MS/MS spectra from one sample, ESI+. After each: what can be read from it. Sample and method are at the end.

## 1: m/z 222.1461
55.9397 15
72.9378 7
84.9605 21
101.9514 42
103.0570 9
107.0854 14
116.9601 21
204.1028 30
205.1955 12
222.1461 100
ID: The ion is C11H21NNaO2+. Another ion of the same compound would help confirm this. Much of the strong signal is not assigned to this ion. RT 4.0 min.

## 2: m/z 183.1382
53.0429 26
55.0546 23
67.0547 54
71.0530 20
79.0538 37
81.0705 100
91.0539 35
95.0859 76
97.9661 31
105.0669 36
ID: Ion C11H19O2+, likely [M+H]+ of C11H18O2; structure open. RT 4.1 min.
Peaks: 55.0546 = C4H7+; 67.0547 = C5H7+; 79.0538 = C6H7+; 81.0705 = C6H9+; 91.0539 = C7H7+ loss of C4H12O2; 95.0859 = C7H11+ loss of C4H8O2

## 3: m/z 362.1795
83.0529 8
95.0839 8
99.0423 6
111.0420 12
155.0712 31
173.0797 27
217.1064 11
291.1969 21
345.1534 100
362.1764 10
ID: Tentative composition C16H28NO8+. This spectrum alone may not be enough to confirm it. RT 4.1 min.
Peaks: 155.0712 = C8H11O3+; 173.0797 = C8H13O4+; 217.1064 = C10H17O5+; 345.1534 = C16H25O8+ loss of NH3

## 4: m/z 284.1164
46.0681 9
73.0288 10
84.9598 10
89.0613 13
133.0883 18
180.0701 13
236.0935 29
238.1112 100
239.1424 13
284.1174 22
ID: Losses from the precursor: CH2O2 to 238.1112. Fragments with one fitting formula: 89.0613 C4H9O2+, 73.0288 C3H5O2+. Formula candidates: C10H22NO6S+ (score 0.18, explains 60%). RT 4.1 min.

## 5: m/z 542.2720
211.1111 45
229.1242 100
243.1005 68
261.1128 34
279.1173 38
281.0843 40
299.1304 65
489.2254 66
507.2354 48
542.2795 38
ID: The ion is C30H40NO8+. A better scan would help confirm this. RT 4.1 min.
Peaks: 211.1111 = C15H15O+; 229.1242 = C15H17O2+; 243.1005 = C15H15O3+; 261.1128 = C15H17O4+; 279.1173 = C22H15+; 299.1304 = C18H19O4+; 489.2254 = C30H33O6+ loss of 2 H2O + NH3; 507.2354 = C30H35O7+ loss of H2O + NH3; 542.2795 = C30H40NO8+ (precursor)

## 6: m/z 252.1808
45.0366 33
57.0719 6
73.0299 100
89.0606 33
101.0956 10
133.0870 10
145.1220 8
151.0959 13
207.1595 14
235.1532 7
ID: [M+NH4]+ of C11H22O5; a weak lead is 2-[2-(2-butoxyethoxy)ethoxy]ethyl formate, CCCCOCCOCCOCCOC=O or something close to it. RT 4.1 min.
Chance of each structure for C11H22O5 [M+NH4]+: 0.42 2-[2-(2-butoxyethoxy)ethoxy]ethyl formate, CCCCOCCOCCOCCOC=O; 0.58 something else
Peaks: 73.0299 = C3H5O2+; 89.0606 = C4H9O2+; 101.0956 = C6H13O+; 133.0870 = C6H13O3+; 145.1220 = C8H17O2+; 151.0959 = C6H15O4+; 207.1595 = C10H23O4+ loss of CH3NO; 235.1532 = C11H23O5+ loss of NH3

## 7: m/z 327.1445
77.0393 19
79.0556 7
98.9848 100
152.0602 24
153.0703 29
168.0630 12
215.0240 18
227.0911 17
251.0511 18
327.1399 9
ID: Tentative composition C14H24NaO7+. Another ion of the same compound would help confirm this. RT 4.2 min.
Peaks: 77.0393 = C6H5+; 79.0556 = C6H7+; 153.0703 = C12H9+; 327.1399 = C14H24NaO7+ (precursor)

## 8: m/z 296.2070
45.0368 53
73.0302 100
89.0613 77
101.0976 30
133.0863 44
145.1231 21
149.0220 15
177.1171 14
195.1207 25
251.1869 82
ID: Ion C13H30NO6+, likely [M+NH4]+ of C13H26O6; structure open. RT 4.2 min.
Chance of each structure for C13H26O6 [M+NH4]+: 0.22 CCCCOCCOCCOCCOCCOC=O (in silico); 0.78 something else
Peaks: 89.0613 = C4H9O2+; 101.0976 = C6H13O+; 133.0863 = C6H13O3+; 145.1231 = C8H17O2+; 251.1869 = C12H27O5+ loss of CH3NO

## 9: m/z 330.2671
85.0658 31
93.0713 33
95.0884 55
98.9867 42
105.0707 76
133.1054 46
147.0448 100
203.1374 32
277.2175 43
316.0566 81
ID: The ion is C18H36NO4+. A better scan would help confirm this. Much of the strong signal is not assigned to this ion. RT 4.2 min.

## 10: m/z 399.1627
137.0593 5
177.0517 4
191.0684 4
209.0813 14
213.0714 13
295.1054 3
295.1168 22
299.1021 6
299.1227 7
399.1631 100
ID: Tentative composition C17H28NaO9+. RT 4.3 min.
Chance of each structure for C17H28O9 [M+Na]+: 0.13 COC(=O)CC(C)OC(=O)CC(C)OC(=O)CC(C)OC(=O)CC(C)O (in silico); 0.87 something else
Peaks: 137.0593 = C8H9O2+; 177.0517 = C8H10NaO3+; 191.0684 = C9H12NaO3+; 209.0813 = C11H13O4+; 295.1054 = C11H19O9+; 399.1631 = C17H28NaO9+ (precursor)

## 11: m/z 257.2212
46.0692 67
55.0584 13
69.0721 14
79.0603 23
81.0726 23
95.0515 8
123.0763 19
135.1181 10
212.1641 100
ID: Losses from the precursor: C2H7N to 212.1641. RT 4.3 min.

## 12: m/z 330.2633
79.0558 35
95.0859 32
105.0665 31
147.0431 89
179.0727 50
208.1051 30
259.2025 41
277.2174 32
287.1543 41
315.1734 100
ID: Tentative composition C18H36NO4+. RT 4.3 min.

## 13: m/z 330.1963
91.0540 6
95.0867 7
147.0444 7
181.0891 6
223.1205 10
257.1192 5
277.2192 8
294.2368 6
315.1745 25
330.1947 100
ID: Tentatively new fuchsin free base, CC1=CC(=C(c2ccc(N)c(C)c2)c2ccc(N)c(C)c2)C=CC1=N (C22H23N3, [M+H]+). RT 4.3 min.

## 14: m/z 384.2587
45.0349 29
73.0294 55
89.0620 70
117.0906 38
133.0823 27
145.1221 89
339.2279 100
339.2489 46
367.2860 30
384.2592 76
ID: Tentative composition C17H38NO8+. A better scan would help confirm this. RT 4.3 min.
Peaks: 45.0349 = C2H5O+; 73.0294 = C3H5O2+; 117.0906 = C6H13O2+; 145.1221 = C8H17O2+; 384.2592 = C17H38NO8+ (precursor)

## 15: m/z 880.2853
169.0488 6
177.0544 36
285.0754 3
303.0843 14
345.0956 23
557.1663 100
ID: [M+NH4]+ of C40H46O21; a weak lead is COc1cc(C=CC(=O)OCC2OC(COC(C)=O)(OC3OC(COC(C)=O)C(OC(C)=O)C(O)C3OC(C)=O)C(OC(=O)C=Cc3ccc(O)c(OC)c3)C2O)ccc1O or something close to it. Likely class: Carboxylic acids and derivatives. RT 4.3 min.
Chance of each structure for C40H46O21 [M+NH4]+: 0.54 COc1cc(C=CC(=O)OCC2OC(COC(C)=O)(OC3OC(COC(C)=O)C(OC(C)=O)C(O)C3OC(C)=O)C(OC(=O)C=Cc3ccc(O)c(OC)c3)C2O)ccc1O; 0.17 COc1cc(C=CC(=O)OCC2OC(COC(C)=O)(OC3OC(COC(C)=O)C(O)C(OC(C)=O)C3OC(C)=O)C(OC(=O)C=Cc3ccc(O)c(OC)c3)C2O)ccc1O; 0.16 COc1cc(C=CC(=O)OCC2OC(COC(C)=O)(OC3OC(COC(C)=O)C(OC(C)=O)C(OC(C)=O)C3O)C(OC(=O)C=Cc3ccc(O)c(OC)c3)C2O)ccc1O; 0.13 something else
Peaks: 169.0488 = C8H9O4+; 177.0544 = C10H9O3+; 303.0843 = C16H15O6+; 345.0956 = C18H17O7+

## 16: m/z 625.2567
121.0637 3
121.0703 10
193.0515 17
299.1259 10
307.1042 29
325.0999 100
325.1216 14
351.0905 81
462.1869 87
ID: [M+H]+ of C36H36N2O8; probably Grossamide or its isomer, COc1cc(C2Oc3c(OC)cc(C=CC(=O)NCCc4ccc(O)cc4)cc3C2C(=O)NCCc2ccc(O)cc2)ccc1O or a near isomer. RT 4.3 min.
Chance of each structure for C36H36N2O8 [M+H]+: 0.25 Grossamide or its isomer, COc1cc(C2Oc3c(OC)cc(C=CC(=O)NCCc4ccc(O)cc4)cc3C2C(=O)NCCc2ccc(O)cc2)ccc1O; 0.03 COc1cc(O)cc(C2Oc3c(OC)cc(C=CC(=O)NCCc4ccc(O)cc4)cc3C2C(=O)NCCc2ccc(O)cc2)c1; 0.72 something else

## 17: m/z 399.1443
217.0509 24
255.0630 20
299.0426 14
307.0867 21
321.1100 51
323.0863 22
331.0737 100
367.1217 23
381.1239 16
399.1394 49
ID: The ion is C22H23O7+. A better scan would help confirm this. Much of the strong signal is not assigned to this ion. RT 4.4 min.

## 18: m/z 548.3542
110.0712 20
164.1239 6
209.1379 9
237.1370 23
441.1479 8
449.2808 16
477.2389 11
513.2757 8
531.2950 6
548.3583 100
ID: Ion C27H46N7O5+, likely [M+H]+ of C27H45N7O5; structure open. A better scan would help confirm this. RT 4.4 min.
Peaks: 110.0712 = C5H8N3+; 548.3583 = C27H46N7O5+ (precursor)

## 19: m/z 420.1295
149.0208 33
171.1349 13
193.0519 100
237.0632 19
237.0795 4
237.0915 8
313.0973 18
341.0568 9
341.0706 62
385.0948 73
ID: The ion is C20H22NO9+. A better scan would help confirm this. RT 4.5 min.
Peaks: 237.0915 = C16H13O2+; 385.0948 = C20H17O8+ loss of H2O + NH3

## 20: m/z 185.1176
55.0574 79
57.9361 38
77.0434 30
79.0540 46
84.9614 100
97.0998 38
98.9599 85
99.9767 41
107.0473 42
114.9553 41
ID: Tentative composition C10H17O3+. This spectrum alone may not be enough to confirm it. Much of the strong signal is not assigned to this ion. RT 4.5 min.

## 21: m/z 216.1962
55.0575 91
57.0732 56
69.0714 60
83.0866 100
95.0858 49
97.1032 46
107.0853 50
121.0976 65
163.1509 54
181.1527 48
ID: The ion is C12H26NO2+. Much of the strong signal is not assigned to this ion. RT 4.5 min.

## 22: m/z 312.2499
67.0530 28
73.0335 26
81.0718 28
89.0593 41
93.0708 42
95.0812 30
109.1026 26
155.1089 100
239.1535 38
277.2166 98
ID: Fragments with one fitting formula: 109.1026 C8H13+, 93.0708 C7H9+, 89.0593 C4H9O2+. RT 4.5 min.

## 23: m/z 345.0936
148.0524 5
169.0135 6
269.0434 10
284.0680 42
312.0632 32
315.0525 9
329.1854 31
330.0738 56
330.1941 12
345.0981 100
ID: Ion C18H17O7+, likely [M+H]+ of C18H16O7; structure open. Likely class: Flavonoids. RT 4.6 min.
Chance of each structure for C18H16O7 [M+H]+: 0.16 Cirsilineol, COc1cc(-c2cc(=O)c3c(O)c(OC)c(OC)cc3o2)ccc1O; 0.06 Eupatorin, COc1ccc(-c2cc(=O)c3c(O)c(OC)c(OC)cc3o2)cc1O; 0.04 Eupatilin, COc1ccc(-c2cc(=O)c3c(O)c(OC)c(O)cc3o2)cc1OC; 0.74 something else
Peaks: 169.0135 = C7H5O5+; 269.0434 = C15H9O5+ loss of C3H8O2; 315.0525 = C16H11O7+ loss of C2H6; 345.0981 = C18H17O7+ (precursor)

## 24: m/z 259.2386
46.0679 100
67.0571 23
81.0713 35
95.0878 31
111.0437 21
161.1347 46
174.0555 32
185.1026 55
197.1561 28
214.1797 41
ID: Losses from the precursor: C2H7N to 214.1797. Fragments with one fitting formula: 81.0713 C6H9+. RT 4.6 min.

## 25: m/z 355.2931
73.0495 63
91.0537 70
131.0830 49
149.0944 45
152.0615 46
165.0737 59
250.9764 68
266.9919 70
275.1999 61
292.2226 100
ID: No confident match or formula. RT 4.6 min.

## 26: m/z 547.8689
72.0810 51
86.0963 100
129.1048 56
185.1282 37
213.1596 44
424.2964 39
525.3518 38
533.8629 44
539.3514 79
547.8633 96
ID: Fragments with one fitting formula: 86.0963 C5H12N+, 72.0810 C4H10N+. RT 4.7 min.

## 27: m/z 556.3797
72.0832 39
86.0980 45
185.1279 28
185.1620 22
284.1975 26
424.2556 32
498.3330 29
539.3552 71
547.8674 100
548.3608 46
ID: Losses from the precursor: NH3 to 539.3552. Fragments with one fitting formula: 86.0980 C5H12N+. RT 4.7 min.

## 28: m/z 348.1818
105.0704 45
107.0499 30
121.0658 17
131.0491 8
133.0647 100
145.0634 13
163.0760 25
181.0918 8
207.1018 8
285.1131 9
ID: Ion C19H26NO5+, likely [M+NH4]+ of C19H22O5; structure open. RT 4.8 min.
Chance of each structure for C19H22O5 [M+NH4]+: 0.09 OCC(O)COc1ccc(Cc2ccc(OCC3CO3)cc2)cc1; 0.06 OCC(O)COc1ccccc1Cc1ccccc1OCC1CO1; 0.05 OCC(O)COc1ccccc1Cc1ccc(OCC2CO2)cc1; 0.80 something else
Peaks: 105.0704 = C8H9+; 107.0499 = C7H7O+; 121.0658 = C8H9O+; 131.0491 = C9H7O+; 133.0647 = C9H9O+; 145.0634 = C10H9O+; 163.0760 = C10H11O2+; 207.1018 = C12H15O3+; 285.1131 = C17H17O4+ loss of C2H9NO

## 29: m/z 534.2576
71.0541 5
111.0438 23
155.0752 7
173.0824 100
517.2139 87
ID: Ion C24H40NO12+, likely [M+NH4]+ of C24H36O12; structure open. A better scan would help confirm this. RT 4.8 min.
Chance of each structure for C24H36O12 [M+NH4]+: 0.16 O=C1CCCCC(=O)OCCOC(=O)CCCCC(=O)OCCOC(=O)CCCCC(=O)OCCO1 (in silico); 0.84 something else
Peaks: 111.0438 = C6H7O2+; 173.0824 = C8H13O4+

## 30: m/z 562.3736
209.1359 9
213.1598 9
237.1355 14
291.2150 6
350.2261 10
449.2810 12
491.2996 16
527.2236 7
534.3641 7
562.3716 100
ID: Ion C28H48N7O5+, likely [M+H]+ of C28H47N7O5; structure open. A better scan would help confirm this. RT 4.8 min.
Peaks: 213.1598 = C11H21N2O2+; 237.1355 = C11H17N4O2+; 491.2996 = C24H39N6O5+ loss of C4H9N; 562.3716 = C28H48N7O5+ (precursor)

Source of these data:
Source given for the study: unidentified soil organisms
Instrument: TripleTOF 5600
Sample: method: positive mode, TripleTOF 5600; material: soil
Project: Nitrogen deposition soil samples
